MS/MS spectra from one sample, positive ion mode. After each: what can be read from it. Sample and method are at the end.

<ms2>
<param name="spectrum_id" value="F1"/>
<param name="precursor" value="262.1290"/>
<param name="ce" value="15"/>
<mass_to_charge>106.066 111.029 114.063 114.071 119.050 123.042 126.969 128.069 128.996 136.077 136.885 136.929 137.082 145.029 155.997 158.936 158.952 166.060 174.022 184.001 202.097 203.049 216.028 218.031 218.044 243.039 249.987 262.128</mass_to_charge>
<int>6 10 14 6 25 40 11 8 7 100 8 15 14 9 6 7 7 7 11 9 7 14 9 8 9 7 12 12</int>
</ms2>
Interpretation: Fragments with one fitting formula: 136.077 C8H10NO+, 106.066 C7H8N+. Commonly read as 136.077 (tyrosine immonium), though other structures fit. No formula scored well. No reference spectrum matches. The spectrum may be mixed. Observed at 65 s.

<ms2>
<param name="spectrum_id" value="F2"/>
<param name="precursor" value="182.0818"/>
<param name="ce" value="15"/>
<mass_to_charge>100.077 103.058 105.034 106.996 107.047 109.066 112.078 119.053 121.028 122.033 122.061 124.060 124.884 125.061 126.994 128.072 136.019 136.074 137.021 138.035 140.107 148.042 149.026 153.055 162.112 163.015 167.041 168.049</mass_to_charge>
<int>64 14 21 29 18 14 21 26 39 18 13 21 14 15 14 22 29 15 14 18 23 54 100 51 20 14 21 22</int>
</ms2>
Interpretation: Assigned ions: 153.055 C8H9O3+, 128.072 C6H10NO2+, 125.061 C7H9O2+, 121.028 C7H5O2+, 105.034 C7H5O+, 100.077 C5H10NO+. Tentative composition C9H12NO3+. Some main peaks are unassigned, so the spectrum may be mixed. The spectrum may be mixed. Observed at 69 s.

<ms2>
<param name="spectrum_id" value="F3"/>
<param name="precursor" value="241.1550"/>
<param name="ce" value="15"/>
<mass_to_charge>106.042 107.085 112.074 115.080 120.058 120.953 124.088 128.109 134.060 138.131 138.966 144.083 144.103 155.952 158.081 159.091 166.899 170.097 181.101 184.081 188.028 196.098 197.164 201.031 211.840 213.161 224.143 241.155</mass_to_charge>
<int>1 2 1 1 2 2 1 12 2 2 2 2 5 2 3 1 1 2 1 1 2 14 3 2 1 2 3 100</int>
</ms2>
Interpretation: Losses from the precursor: CO to 213.161, C2H7N to 196.098. Tentative composition C12H21N2O3+. A better scan would help confirm this. Observed at 72 s.

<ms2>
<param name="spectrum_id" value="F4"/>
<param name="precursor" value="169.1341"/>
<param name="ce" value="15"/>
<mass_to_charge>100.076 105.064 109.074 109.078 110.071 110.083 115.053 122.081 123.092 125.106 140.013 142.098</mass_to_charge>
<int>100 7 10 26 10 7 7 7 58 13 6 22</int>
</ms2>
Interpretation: Losses from the precursor: C2H6O to 123.092. Tentative composition C9H17N2O+. Observed at 75 s.

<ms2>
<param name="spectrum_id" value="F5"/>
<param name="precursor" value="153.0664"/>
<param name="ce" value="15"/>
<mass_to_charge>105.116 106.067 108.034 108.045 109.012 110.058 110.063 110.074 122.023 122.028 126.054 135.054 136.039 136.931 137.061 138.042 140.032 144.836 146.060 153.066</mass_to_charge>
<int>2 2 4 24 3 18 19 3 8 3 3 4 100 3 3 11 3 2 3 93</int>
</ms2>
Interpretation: Losses from the precursor: NH3 to 136.039, CH3NO to 108.045. [M+H]+ of C7H8N2O2, probably N1-Methyl-2-pyridone-5-carboxamide, Cn1cc(C(N)=O)ccc1=O. A better scan would help confirm this. Observed at 78 s.
Chance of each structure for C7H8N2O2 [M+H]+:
  N1-Methyl-2-pyridone-5-carboxamide, Cn1cc(C(N)=O)ccc1=O, p=0.84
  something else, p=0.16

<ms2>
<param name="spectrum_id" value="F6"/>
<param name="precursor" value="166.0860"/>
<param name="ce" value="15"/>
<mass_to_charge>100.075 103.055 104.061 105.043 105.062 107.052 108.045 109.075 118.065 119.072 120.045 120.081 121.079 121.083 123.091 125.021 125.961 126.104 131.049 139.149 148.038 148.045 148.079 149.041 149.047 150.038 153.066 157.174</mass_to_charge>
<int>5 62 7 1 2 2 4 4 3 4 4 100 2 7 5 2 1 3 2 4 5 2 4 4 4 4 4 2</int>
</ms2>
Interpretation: Losses from the precursor: CH2O2 to 120.081. [M+H]+ of C9H11NO2, probably Phenylalanine, NC(Cc1ccccc1)C(=O)O. Class: Carboxylic acids and derivatives. Observed at 78 s.
Chance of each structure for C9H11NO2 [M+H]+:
  Phenylalanine, NC(Cc1ccccc1)C(=O)O, p=0.90
  something else, p=0.10

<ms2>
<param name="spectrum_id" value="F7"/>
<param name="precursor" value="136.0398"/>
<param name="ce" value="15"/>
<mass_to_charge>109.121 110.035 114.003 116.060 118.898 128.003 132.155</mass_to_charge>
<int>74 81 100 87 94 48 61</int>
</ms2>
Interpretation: Tentative composition C7H6NO2+. A better scan would help confirm this. Some main peaks are unassigned, so the spectrum may be mixed. Observed at 80 s.

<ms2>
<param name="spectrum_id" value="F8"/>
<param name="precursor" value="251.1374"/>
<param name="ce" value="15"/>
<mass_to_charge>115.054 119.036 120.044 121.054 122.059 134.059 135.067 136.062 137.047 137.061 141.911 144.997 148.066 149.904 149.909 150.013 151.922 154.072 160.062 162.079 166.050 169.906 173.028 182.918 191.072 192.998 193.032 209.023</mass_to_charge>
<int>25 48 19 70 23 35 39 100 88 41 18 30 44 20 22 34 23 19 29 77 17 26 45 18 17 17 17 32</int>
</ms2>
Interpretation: Tentative composition C11H20N2NaO3+. Another ion of the same compound would help confirm this. Observed at 81 s.

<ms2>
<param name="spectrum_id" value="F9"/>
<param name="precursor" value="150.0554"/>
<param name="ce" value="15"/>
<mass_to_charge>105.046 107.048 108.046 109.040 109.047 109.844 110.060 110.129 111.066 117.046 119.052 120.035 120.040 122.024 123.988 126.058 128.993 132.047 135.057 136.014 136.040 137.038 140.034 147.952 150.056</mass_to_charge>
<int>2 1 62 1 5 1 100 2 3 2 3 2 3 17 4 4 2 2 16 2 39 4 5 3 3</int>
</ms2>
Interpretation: Losses from the precursor: C2H4 to 122.024, C2H2O to 108.046. Fragments with one fitting formula: 108.046 C6H6NO+. No formula scored well. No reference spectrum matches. Observed at 82 s.

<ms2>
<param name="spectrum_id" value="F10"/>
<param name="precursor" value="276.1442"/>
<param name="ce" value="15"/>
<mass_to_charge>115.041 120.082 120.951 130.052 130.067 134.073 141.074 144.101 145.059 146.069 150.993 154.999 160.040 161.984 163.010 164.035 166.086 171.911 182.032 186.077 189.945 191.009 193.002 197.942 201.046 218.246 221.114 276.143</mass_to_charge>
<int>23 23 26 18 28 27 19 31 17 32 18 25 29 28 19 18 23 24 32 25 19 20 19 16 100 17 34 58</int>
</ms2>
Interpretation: Losses from the precursor: C5H8O4 to 144.101. Fragments with one fitting formula: 120.082 C8H10N+. Commonly read as 120.082 (phenylalanine immonium), though other structures fit. No formula scored well. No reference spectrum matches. Observed at 84 s.

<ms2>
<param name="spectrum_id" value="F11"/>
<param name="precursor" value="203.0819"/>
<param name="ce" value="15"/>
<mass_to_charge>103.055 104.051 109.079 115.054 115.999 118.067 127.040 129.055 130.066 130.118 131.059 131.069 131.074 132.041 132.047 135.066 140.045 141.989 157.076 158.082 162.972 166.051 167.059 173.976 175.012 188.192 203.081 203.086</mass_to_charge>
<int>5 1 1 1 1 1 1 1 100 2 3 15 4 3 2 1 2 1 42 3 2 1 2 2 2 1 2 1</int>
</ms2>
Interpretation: Losses from the precursor: CH2O2 to 157.076. Ion C11H11N2O2+, likely [M+H-H2O]+ of C11H12N2O3; structure open. Another ion of the same compound would help confirm this. Observed at 88 s.

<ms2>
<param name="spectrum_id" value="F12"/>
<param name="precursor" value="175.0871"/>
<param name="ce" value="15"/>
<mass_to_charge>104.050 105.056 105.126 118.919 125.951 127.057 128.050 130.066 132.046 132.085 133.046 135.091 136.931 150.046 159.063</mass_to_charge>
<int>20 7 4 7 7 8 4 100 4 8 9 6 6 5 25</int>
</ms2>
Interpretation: Losses from the precursor: CH3NO to 130.066. Main product ions: 130.066 C9H8N+, 128.050 C9H6N+, 104.050 C7H6N+. Ion C10H11N2O+, likely [M+H]+ of C10H10N2O; structure open. Observed at 89 s.
Chance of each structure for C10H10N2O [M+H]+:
  indole-3-acetamide, NC(=O)Cc1c[nH]c2ccccc12, p=0.17
  something else, p=0.83

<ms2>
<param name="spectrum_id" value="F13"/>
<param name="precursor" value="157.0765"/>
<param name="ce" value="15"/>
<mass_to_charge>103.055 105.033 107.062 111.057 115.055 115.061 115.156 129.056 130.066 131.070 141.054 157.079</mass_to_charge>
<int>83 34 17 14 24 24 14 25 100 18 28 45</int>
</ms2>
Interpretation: Losses from the precursor: HCN to 130.066. Ion C10H9N2+, likely [M+H]+ of C10H8N2; structure open. Observed at 90 s.
Chance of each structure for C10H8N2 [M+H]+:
  4,4'-Bipyridine, c1cc(-c2ccncc2)ccn1, p=0.10
  1,2-diisocyanoethylbenzene, [C-]#[N+]CC([N+]#[C-])c1ccccc1, p=0.04
  something else, p=0.86

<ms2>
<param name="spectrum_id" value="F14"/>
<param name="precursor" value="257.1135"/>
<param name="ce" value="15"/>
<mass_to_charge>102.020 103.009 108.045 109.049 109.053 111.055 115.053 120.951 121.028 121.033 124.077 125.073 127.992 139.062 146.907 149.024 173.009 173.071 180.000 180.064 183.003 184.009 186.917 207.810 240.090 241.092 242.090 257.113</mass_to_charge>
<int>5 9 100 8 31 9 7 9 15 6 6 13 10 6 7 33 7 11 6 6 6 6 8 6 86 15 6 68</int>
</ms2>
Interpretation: Losses from the precursor: C5H8O4 to 125.073. Main product ions: 149.024 C8H5O3+, 121.028 C7H5O2+, 108.045 C6H6NO+. Tentative composition C11H17N2O5+. Observed at 92 s.
Chance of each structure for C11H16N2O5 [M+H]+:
  1-(beta-Ribofuranosyl)-1,4-dihydronicotinamide, NC(=O)C1=CN(C2OC(CO)C(O)C2O)C=CC1, p=0.38
  NC(=O)C1=CC=CN(C2OC(CO)C(O)C2O)C1, p=0.06
  NC(=O)C1=CN(C2OC(CO)C(O)C2O)CC=C1, p=0.05
  something else, p=0.51

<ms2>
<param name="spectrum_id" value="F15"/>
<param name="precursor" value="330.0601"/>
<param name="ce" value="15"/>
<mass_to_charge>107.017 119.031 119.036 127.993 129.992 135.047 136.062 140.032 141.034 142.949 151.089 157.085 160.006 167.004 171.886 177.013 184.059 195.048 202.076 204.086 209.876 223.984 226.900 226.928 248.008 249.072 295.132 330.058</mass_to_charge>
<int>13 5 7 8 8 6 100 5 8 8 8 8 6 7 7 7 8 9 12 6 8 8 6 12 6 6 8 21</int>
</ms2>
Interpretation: Tentative composition C10H13N5O6P+. Observed at 93 s.

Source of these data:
MS platform: Waters SYNAPT G2-S
